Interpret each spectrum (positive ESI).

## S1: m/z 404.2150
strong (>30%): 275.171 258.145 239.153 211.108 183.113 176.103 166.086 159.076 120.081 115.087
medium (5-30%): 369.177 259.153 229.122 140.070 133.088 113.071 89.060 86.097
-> Peaks explained: 258.145 C11H20N3O4+, 211.108 C10H15N2O3+, 183.113 C9H15N2O2+, 176.103 C6H14N3O3+, 166.086 C9H12NO2+, 159.076 C6H11N2O3+. [M+H]+ of C16H29N5O7; a weak lead is CC(C)C(NC(=O)C(N)CCC(=O)O)C(=O)NC(CCCNC(N)=O)C(=O)O or something close to it. Estimated probability 0.62. Eluted at 34 s.
Chance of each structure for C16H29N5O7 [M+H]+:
CC(C)C(NC(=O)C(N)CCC(=O)O)C(=O)NC(CCCNC(N)=O)C(=O)O 0.62
none of these 0.38

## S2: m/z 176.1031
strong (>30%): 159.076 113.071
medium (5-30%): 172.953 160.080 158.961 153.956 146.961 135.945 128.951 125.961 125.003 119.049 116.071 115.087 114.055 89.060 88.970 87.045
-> Fragments: 159.076 C6H11N2O3+, 116.071 C5H10NO2+, 115.087 C5H11N2O+, 114.055 C5H8NO2+, 113.071 C5H9N2O+, 87.045 C4H7O2+. [M+H]+ of C6H13N3O3; a weak lead is Citrulline, NC(=O)NCCCC(N)C(=O)O or something close to it. Likely class: Carboxylic acids and derivatives. Estimated probability 0.58. Eluted at 42 s.
Chance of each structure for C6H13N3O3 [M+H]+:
Citrulline, NC(=O)NCCCC(N)C(=O)O 0.48
none of these 0.52

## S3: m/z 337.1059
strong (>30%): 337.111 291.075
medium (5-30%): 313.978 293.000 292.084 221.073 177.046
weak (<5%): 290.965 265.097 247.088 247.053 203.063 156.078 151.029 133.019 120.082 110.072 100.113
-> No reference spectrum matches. No confident formula. Neutral losses: CH3NO to 292.084. Fragments with one fitting formula: 120.082 C8H10N+. Eluted at 39 s.

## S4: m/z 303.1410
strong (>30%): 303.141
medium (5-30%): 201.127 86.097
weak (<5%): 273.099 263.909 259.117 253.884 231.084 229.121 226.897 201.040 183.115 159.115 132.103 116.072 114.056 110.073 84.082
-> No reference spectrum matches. No confident formula. Fragments with one fitting formula: 86.097 C5H12N+, 84.082 C5H10N+. Possible markers: 86.097 (leucine or isoleucine immonium). Eluted at 36 s.

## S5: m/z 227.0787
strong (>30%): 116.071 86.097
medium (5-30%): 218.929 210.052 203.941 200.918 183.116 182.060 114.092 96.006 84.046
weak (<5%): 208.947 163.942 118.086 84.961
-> [M+Na]+ of C11H12N2O2, probably Tryptophan, NC(Cc1c[nH]c2ccccc12)C(=O)O. Likely class: Indoles and derivatives. Another ion of the same compound would help confirm this. Estimated probability 0.78. Eluted at 66 s.

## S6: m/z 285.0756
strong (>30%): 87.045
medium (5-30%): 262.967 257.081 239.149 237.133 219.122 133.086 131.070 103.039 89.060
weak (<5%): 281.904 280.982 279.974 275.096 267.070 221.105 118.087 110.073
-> Fragments: 103.039 C4H7O3+, 87.045 C4H7O2+. Ion formula probably C16H13O5+. Estimated probability 0.59. Eluted at 60 s.

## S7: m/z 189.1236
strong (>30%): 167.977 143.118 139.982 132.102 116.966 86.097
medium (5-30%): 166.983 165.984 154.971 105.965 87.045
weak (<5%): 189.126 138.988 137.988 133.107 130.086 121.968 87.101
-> Ion formula C8H17N2O3+; adduct and structure open. This scan alone may not settle the call. Much of the strong signal is not assigned to this ion. Eluted at 44 s.

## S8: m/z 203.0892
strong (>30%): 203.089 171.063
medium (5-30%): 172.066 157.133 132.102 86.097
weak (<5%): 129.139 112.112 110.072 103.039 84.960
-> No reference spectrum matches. No confident formula. Neutral losses: CH4O to 171.063. Eluted at 31 s.

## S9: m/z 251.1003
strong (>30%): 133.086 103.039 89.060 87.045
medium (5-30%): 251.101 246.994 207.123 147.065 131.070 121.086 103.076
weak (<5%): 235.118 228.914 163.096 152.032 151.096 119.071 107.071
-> Fragment formulas: 103.039 C4H7O3+, 89.060 C4H9O2+, 87.045 C4H7O2+. Ion formula probably C10H16N2NaO4+. Estimated probability 0.56. Eluted at 61 s.
Chance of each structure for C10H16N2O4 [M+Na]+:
3-(3,6-dioxo-5-propan-2-ylpiperazin-2-yl)propanoic acid, CC(C)C1NC(=O)C(CCC(=O)O)NC1=O 0.15
none of these 0.85

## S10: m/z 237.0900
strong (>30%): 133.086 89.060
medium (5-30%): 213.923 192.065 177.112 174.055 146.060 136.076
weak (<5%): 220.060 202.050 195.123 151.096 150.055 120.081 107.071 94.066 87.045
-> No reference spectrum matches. Candidate ion formulas, none certain: C8H17N2O4S+ (66% of fragment height). If right, neutral C8H16N2O4S, [M+H]+. If C8H17N2O4S+: fragments: 136.076 C8H10NO+, 89.060 C4H9O2+, 87.045 C4H7O2+. Eluted at 37 s.

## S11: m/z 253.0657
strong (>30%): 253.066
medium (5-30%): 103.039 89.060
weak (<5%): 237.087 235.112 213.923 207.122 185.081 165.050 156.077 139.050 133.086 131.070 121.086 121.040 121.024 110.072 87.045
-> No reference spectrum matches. No confident formula. Neutral losses: C5H8O4 to 121.024. Fragments with one fitting formula: 139.050 C6H7N2O2+, 87.045 C4H7O2+. Eluted at 34 s.

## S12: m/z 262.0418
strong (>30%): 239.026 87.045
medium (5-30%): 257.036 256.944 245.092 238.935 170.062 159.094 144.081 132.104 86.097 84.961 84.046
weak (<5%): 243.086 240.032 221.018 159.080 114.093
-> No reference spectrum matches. No confident formula. Eluted at 74 s.

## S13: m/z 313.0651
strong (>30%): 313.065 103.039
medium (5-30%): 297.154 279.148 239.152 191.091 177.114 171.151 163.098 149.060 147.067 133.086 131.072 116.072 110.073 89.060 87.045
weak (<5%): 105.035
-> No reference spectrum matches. Candidate ion formulas, none certain: C12H13N2O8+ (54% of fragment height). Fragments with one fitting formula: 103.039 C4H7O3+, 89.060 C4H9O2+, 87.045 C4H7O2+. Possible markers: 89.060 (polyethylene glycol unit). Eluted at 63 s.

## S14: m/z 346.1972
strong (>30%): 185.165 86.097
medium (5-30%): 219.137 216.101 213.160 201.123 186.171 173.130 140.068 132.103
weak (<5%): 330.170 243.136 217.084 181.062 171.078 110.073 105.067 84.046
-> Fragments: 216.101 C13H14NO2+, 213.160 C11H21N2O2+, 201.123 C9H17N2O3+, 185.165 C10H21N2O+, 173.130 C8H17N2O2+, 86.097 C5H12N+. Likely formula C15H27N3O6 ([M+H]+, ion C15H28N3O6+). Estimated probability 0.80. Eluted at 38 s.
Chance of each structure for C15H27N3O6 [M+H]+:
Ile-Val-Asp, CCC(C)C(N)C(=O)NC(C(=O)NC(CC(=O)O)C(=O)O)C(C)C 0.18
Leu-Val-Asp, CC(C)CC(N)C(=O)NC(C(=O)NC(CC(=O)O)C(=O)O)C(C)C 0.09
Val-Ile-Asp, CCC(C)C(NC(=O)C(N)C(C)C)C(=O)NC(CC(=O)O)C(=O)O 0.06
Val-Leu-Asp, CC(C)CC(NC(=O)C(N)C(C)C)C(=O)NC(CC(=O)O)C(=O)O 0.05
none of these 0.62

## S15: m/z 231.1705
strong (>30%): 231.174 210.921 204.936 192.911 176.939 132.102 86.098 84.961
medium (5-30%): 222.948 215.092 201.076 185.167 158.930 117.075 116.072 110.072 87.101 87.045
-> Likely formula C11H22N2O3 ([M+H]+, ion C11H23N2O3+). Eluted at 72 s.

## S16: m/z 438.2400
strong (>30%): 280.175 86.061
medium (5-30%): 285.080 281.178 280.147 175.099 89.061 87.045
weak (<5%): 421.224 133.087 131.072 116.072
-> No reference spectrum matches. No confident formula. Fragments with one fitting formula: 87.045 C4H7O2+, 86.061 C4H8NO+. Eluted at 61 s.

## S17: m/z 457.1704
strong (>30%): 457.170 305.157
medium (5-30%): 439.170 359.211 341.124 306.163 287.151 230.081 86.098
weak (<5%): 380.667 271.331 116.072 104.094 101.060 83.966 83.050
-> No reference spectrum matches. Candidate ion formulas, none certain: C25H30ClN2O2S+ (75% of fragment height). Fragments with one fitting formula: 116.072 C5H10NO2+, 101.060 C5H9O2+, 83.050 C5H7O+. Eluted at 88 s.

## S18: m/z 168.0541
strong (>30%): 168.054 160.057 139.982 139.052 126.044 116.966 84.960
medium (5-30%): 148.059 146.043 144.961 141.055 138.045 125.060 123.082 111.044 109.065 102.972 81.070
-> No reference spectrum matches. No confident formula. Neutral losses: C2H2O to 126.044. Eluted at 86 s.

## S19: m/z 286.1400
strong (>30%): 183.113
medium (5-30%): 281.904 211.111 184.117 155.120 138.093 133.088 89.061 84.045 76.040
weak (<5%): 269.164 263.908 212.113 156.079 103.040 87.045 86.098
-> Ion formula probably C12H20N3O5+. This spectrum alone may not be enough to confirm it. Estimated probability 0.57. Eluted at 43 s.
Chance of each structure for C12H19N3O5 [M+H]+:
O=C(NCC(=O)N1CCCC1C(=O)O)C1CC(O)CN1 (in silico) 0.12
none of these 0.88

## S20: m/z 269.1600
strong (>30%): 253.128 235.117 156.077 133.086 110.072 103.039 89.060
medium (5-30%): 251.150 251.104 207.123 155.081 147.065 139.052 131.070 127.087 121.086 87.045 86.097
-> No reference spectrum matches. Candidate ion formulas, none certain: C12H21N4O3+ (71% of fragment height). Fragments with one fitting formula: 121.086 C5H13O3+, 89.060 C4H9O2+, 86.097 C5H12N+. Possible markers: 89.060 (polyethylene glycol unit), 86.097 (leucine or isoleucine immonium). Eluted at 33 s.

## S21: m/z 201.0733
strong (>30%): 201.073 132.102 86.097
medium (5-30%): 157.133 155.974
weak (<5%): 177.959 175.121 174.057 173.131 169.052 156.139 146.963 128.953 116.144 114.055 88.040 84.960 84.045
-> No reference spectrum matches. No confident formula. Fragments with one fitting formula: 84.045 C4H6NO+. Eluted at 35 s.

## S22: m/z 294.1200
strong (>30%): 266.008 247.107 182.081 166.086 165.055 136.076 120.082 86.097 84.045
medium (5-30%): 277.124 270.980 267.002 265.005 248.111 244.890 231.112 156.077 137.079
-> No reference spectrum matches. No confident formula. Fragments with one fitting formula: 86.097 C5H12N+, 84.045 C4H6NO+. Possible markers: 86.097 (leucine or isoleucine immonium), 84.045 (glutamate or glutamine fragment). Eluted at 57 s.

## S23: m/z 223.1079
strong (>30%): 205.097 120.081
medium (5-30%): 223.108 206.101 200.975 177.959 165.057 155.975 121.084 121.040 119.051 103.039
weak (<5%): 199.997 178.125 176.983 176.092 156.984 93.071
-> Assigned ions: 205.097 C11H13N2O2+, 121.040 C6H5N2O+, 120.081 C8H10N+, 103.039 C4H7O3+. Likely formula C11H14N2O3 ([M+H]+, ion C11H15N2O3+). Estimated probability 0.85. Eluted at 38 s.

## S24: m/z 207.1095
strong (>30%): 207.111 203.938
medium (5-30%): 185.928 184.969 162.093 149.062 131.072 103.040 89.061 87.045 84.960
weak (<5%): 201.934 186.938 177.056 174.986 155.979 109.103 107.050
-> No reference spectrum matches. No confident formula. Fragments with one fitting formula: 87.045 C4H7O2+. Eluted at 44 s.

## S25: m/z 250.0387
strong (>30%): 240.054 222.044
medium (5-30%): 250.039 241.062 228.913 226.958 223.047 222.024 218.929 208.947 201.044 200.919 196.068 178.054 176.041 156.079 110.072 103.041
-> Reads as calcium adduct ion (CaC10H12NO4+). Estimated probability 0.76. Eluted at 33 s.

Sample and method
Sample origin: Homo sapiens
Instrument: Q Exactive
Preparation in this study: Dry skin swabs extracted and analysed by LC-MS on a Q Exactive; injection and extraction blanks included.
Sample: time: 0 days since placement; material: skin swab, left hip (dry swab); clinical group: pre rupture
Study: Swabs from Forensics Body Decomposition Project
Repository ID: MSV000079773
